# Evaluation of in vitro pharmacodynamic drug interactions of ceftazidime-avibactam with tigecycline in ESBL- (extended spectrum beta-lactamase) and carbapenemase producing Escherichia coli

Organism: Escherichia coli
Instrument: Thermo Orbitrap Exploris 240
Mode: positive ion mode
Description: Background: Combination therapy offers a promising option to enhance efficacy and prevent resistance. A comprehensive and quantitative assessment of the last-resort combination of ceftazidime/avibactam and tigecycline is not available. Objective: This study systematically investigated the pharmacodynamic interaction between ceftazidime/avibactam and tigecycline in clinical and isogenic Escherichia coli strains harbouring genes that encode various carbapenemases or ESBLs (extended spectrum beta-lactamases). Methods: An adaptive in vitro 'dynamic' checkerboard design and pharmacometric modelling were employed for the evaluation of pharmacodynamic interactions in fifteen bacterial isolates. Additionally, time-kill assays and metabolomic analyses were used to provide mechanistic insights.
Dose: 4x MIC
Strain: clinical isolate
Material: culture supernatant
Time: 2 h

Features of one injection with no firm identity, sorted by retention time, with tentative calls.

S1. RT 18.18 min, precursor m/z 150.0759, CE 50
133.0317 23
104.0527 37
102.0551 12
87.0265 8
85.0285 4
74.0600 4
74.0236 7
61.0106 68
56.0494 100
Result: Ion C5H12NO4+, likely [M+H]+ of C5H11NO4; structure open. Much of the strong signal is not assigned to this ion. The spectrum may be mixed.

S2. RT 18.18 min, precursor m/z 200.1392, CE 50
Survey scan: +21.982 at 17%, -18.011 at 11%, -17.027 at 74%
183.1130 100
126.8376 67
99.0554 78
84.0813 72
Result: Ion C9H18N3O2+, likely [M+H]+ of C9H17N3O2; structure open. Confidence 0.79.
Possible structures for C9H17N3O2 [M+H]+ (probability): 4-(1-aminopropan-2-yl)-3-methyl-1,4-diazepane-2,5-dione, CC(CN)N1C(=O)CCNC(=O)C1C, p=0.10 | 3-(4-aminobutyl)-6-methylpiperazine-2,5-dione, CC1NC(=O)C(CCCCN)NC1=O, p=0.04 | other, p=0.86
Assigned peaks: 183.1130 C9H15N2O2+ (loss of NH3) | 99.0554 C4H7N2O+ (loss of C5H11NO) | 84.0813 C5H10N+ (loss of C4H8N2O2)

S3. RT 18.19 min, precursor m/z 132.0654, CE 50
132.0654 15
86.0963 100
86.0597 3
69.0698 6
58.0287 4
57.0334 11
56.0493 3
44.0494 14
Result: Ion formula C5H10NO3+; adduct and structure open. Much of the strong signal is not assigned to this ion. The spectrum may be mixed.

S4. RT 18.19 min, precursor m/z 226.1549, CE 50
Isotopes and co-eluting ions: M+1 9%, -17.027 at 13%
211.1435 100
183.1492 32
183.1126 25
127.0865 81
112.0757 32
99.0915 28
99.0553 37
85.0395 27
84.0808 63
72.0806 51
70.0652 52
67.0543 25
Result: Ion formula C11H20N3O2+; adduct and structure open. Confidence 0.94.
Assigned peaks: 183.1492 C10H19N2O+ (loss of HNCO) | 183.1126 C9H15N2O2+ (loss of C2H5N) | 127.0865 C6H11N2O+ (loss of C5H9NO) | 112.0757 C6H10NO+ (loss of C5H10N2O) | 99.0915 C5H11N2+ (loss of C6H9NO2) | 99.0553 C4H7N2O+ (loss of C7H13NO) | 85.0395 C3H5N2O+ (loss of C8H15NO) | 84.0808 C5H10N+ (loss of C6H10N2O2) | 72.0806 C4H10N+ (loss of C7H10N2O2) | 70.0652 C4H8N+ (loss of C7H12N2O2) | 67.0543 C5H7+ (loss of C6H13N3O2)

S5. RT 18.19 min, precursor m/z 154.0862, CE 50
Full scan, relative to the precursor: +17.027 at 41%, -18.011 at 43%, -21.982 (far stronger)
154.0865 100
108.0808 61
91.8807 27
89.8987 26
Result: Ion C8H12NO2+, likely [M+H]+ of C8H11NO2; structure open. Confidence 0.72.
Assigned peaks: 154.0865 C8H12NO2+ precursor | 108.0808 C7H10N+ (loss of CH2O2)

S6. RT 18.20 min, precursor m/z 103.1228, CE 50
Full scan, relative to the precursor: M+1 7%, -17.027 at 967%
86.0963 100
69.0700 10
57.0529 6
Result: Likely Cadaverine, NCCCCCN (C5H14N2, [M+H]+). Likely class: Organonitrogen compounds. Confidence 0.86.
Possible structures for C5H14N2 [M+H]+ (probability): Cadaverine, NCCCCCN, p=0.86 | other, p=0.14
Assigned peaks: 86.0963 C5H12N+ (loss of NH3)

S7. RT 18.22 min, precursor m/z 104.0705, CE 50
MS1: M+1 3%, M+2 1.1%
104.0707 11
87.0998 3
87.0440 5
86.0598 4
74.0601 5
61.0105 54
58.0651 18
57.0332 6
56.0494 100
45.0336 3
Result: Ion C4H10NO2+, likely [M+H]+ of C4H9NO2; structure open. Confidence 0.86.
Possible structures for C4H9NO2 [M+H]+ (probability): (3-aminooxetan-3-yl)methanol, NC1(CO)COC1, p=0.11 | other, p=0.89
Assigned peaks: 104.0707 C4H10NO2+ precursor | 87.0440 C4H7O2+ (loss of NH3) | 74.0601 C3H8NO+ (loss of CH2O) | 58.0651 C3H8N+ (loss of CH2O2) | 57.0332 C3H5O+ (loss of CH5NO) | 56.0494 C3H6N+ (loss of CH4O2)

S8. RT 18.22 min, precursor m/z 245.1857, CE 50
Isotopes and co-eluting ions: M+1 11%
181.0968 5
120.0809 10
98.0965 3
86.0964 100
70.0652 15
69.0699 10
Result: [M+H]+ of C12H24N2O3; a weak lead is H-Leu-Ile-OH, CCC(C)C(NC(=O)C(N)CC(C)C)C(=O)O or something close to it. Confidence 0.57.
Assigned peaks: 120.0809 C8H10N+ (loss of C4H15NO3) | 86.0964 C5H12N+ (loss of C7H13NO3) | 70.0652 C4H8N+ (loss of C8H17NO3) | 69.0699 C5H9+ (loss of C7H16N2O3)

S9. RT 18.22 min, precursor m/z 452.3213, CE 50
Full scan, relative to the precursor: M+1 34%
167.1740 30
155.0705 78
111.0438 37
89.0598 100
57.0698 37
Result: [M+NH4]+ of C22H42O8; best candidate, uncertain: Bis[2-(2-butoxyethoxy)ethyl] hexandioate, CCCCOCCOCCOC(=O)CCCCC(=O)OCCOCCOCCCC. Confidence 0.50.
Possible structures for C22H42O8 [M+NH4]+ (probability): Bis[2-(2-butoxyethoxy)ethyl] hexandioate, CCCCOCCOCCOC(=O)CCCCC(=O)OCCOCCOCCCC, p=0.50 | bis[2-[2-(2-methylpropoxy)ethoxy]ethyl] hexanedioate, CC(C)COCCOCCOC(=O)CCCCC(=O)OCCOCCOCC(C)C, p=0.04 | other, p=0.46
Assigned peaks: 155.0705 C8H11O3+ | 111.0438 C6H7O2+ | 89.0598 C4H9O2+ | 57.0698 C4H9+

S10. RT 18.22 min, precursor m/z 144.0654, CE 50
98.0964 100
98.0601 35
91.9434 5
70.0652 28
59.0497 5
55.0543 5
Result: Ion C6H10NO3+, likely [M+H]+ of C6H9NO3; structure open. Much of the strong signal is not assigned to this ion. The spectrum may be mixed.

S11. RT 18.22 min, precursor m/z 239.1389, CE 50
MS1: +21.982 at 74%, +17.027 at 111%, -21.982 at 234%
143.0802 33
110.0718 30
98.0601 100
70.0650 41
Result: Ion formula probably C12H19N2O3+. Confidence 0.54.
Assigned peaks: 98.0601 C5H8NO+ (loss of C7H11NO2) | 70.0650 C4H8N+ (loss of C8H11NO3)

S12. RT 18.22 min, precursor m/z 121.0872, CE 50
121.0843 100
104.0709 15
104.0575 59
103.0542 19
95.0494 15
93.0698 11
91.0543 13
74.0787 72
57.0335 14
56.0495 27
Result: By mass alone: 93.0698 C7H9+, 91.0543 C7H7+, 56.0495 C3H6N+. The spectrum may be mixed.

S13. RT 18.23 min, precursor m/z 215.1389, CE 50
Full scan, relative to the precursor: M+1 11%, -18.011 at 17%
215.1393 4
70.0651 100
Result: [M+H]+ of C10H18N2O3; probably H-Pro-Val-OH, CC(C)C(NC(=O)C1CCCN1)C(=O)O or a near isomer. Confidence 0.78.
Possible structures for C10H18N2O3 [M+H]+ (probability): H-Pro-Val-OH, CC(C)C(NC(=O)C1CCCN1)C(=O)O, p=0.78 | other, p=0.22
Assigned peaks: 215.1393 C10H19N2O3+ precursor | 70.0651 C4H8N+ (loss of C6H11NO3)

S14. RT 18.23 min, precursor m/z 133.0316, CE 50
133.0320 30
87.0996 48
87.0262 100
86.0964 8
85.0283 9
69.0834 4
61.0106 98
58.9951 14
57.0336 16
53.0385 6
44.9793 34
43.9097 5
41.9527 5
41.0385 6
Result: Ion C5H9O2S+, likely [M+H]+ of C5H8O2S; structure open. Confidence 0.72. The spectrum may be mixed.
Possible structures for C5H8O2S [M+H]+ (probability): 3-methylsulfanyloxolan-2-one, CSC1CCOC1=O, p=0.19 | other, p=0.81
Assigned peaks: 133.0320 C5H9O2S+ precursor | 87.0262 C4H7S+ (loss of CH2O2) | 85.0283 C4H5O2+ (loss of CH4S) | 61.0106 C2H5S+ (loss of C3H4O2) | 58.9951 C2H3S+ (loss of C3H6O2) | 57.0336 C3H5O+ (loss of C2H4OS) | 53.0385 C4H5+ (loss of CH4O2S) | 44.9793 CHS+ (loss of C4H8O2) | 41.0385 C3H5+ (loss of C2H4O2S)

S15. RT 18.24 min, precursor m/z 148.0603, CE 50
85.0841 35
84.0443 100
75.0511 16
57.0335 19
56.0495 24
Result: Ion C5H10NO4+, likely [M+H]+ of C5H9NO4; structure open. Likely class: Carboxylic acids and derivatives. Confidence 0.88. The spectrum may be mixed.
Possible structures for C5H9NO4 [M+H]+ (probability): glutamic acid, NC(CCC(=O)O)C(=O)O, p=0.48 | 4-Hydroxyglutamate semialdehyde, NC(CC(O)C=O)C(=O)O, p=0.05 | 2-amino-3-(3-hydroxyoxiran-2-yl)propanoic acid, NC(CC1OC1O)C(=O)O, p=0.05 | other, p=0.42
Assigned peaks: 84.0443 C4H6NO+ (loss of CH2O2 + H2O) | 57.0335 C3H5O+ (loss of C2H5NO3) | 56.0495 C3H6N+ (loss of C2H4O4)

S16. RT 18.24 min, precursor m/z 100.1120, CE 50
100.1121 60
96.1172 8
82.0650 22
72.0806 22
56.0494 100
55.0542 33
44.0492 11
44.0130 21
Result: Ion C6H14N+, likely [M+H]+ of C6H13N; structure open. Confidence 0.88. The spectrum may be mixed.
Possible structures for C6H13N [M+H]+ (probability): Cyclohexylamine, NC1CCCCC1, p=0.05 | 4-Methylpiperidine, CC1CCNCC1, p=0.05 | Hexamethyleneimine, C1CCCNCC1, p=0.04 | other, p=0.86
Assigned peaks: 100.1121 C6H14N+ precursor | 72.0806 C4H10N+ (loss of C2H4) | 56.0494 C3H6N+ (loss of C3H8) | 55.0542 C4H7+ (loss of C2H7N) | 44.0492 C2H6N+ (loss of C4H8)

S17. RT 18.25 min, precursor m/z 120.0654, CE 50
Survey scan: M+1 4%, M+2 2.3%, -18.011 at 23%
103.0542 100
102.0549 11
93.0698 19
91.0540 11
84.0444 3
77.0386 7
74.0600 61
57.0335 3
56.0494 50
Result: Ion formula C4H10NO3+; adduct and structure open.

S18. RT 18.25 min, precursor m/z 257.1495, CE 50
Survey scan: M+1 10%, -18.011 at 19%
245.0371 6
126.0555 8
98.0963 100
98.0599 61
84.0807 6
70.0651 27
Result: Ion C12H21N2O4+, likely [M+H]+ of C12H20N2O4; structure open. Likely class: Carboxylic acids and derivatives. Confidence 0.76.
Possible structures for C12H20N2O4 [M+H]+ (probability): CCC(C)C(NC(=O)CN1CCCC1=O)C(=O)O, p=0.10 | CC(C)CC(NC(=O)C1CCCN1C=O)C(=O)O (in silico), p=0.06 | CCC(C)C(NC(=O)C1CCCN1C=O)C(=O)O (in silico), p=0.05 | CC(C)CC(NC(=O)CN1CCCC1=O)C(=O)O, p=0.03 | other, p=0.76
Assigned peaks: 126.0555 C6H8NO2+ (loss of C6H13NO2) | 98.0963 C6H12N+ (loss of C6H9NO4) | 98.0599 C5H8NO+ (loss of C7H13NO3) | 84.0807 C5H10N+ (loss of C7H11NO4) | 70.0651 C4H8N+ (loss of C8H13NO4)

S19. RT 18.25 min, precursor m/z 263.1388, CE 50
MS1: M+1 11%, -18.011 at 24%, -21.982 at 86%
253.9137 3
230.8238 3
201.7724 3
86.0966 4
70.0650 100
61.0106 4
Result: Ion C14H19N2O3+, likely [M+H]+ of C14H18N2O3; structure open. A better scan would help confirm this. Confidence 0.91.
Possible structures for C14H18N2O3 [M+H]+ (probability): Prolylyphenylalanine, O=C(O)C(Cc1ccccc1)NC(=O)C1CCCN1, p=0.29 | other, p=0.71
Assigned peaks: 70.0650 C4H8N+ (loss of C10H11NO3)

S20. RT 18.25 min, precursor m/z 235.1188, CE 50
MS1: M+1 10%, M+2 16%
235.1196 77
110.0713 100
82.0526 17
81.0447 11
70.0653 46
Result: Likely Cyclo(his-pro), O=C1C(Cc2cnc[nH]2)N=C(O)C2CCCN12 (C11H14N4O2, [M+H]+). Likely class: Carboxylic acids and derivatives. Confidence 0.85.
Possible structures for C11H14N4O2 [M+H]+ (probability): Cyclo(his-pro), O=C1C(Cc2cnc[nH]2)N=C(O)C2CCCN12, p=0.85 | other, p=0.15
Assigned peaks: 235.1196 C11H15N4O2+ precursor | 110.0713 C5H8N3+ histidine immonium | 81.0447 C4H5N2+ (*Cc1cnc[nH]1) | 70.0653 C4H8N+ pyrrolinium (proline/pyrrolidine immonium)

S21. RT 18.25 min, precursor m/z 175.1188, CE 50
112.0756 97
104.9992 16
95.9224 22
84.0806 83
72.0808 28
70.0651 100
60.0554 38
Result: Likely Arginine, NC(N)=NCCCC(N)C(=O)O (C6H14N4O2, [M+H]+). Likely class: Carboxylic acids and derivatives. Confidence 0.74. The spectrum may be mixed.
Possible structures for C6H14N4O2 [M+H]+ (probability): Arginine, NC(N)=NCCCC(N)C(=O)O, p=0.74 | other, p=0.26
Assigned peaks: 84.0806 C5H10N+ (loss of CH5N3O2) | 72.0808 C4H10N+ (loss of C2H5N3O2) | 70.0651 C4H8N+ (loss of C2H7N3O2)

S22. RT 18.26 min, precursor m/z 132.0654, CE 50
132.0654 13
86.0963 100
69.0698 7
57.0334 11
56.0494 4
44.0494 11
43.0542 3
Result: Ion formula C5H10NO3+; adduct and structure open. Much of the strong signal is not assigned to this ion. The spectrum may be mixed.
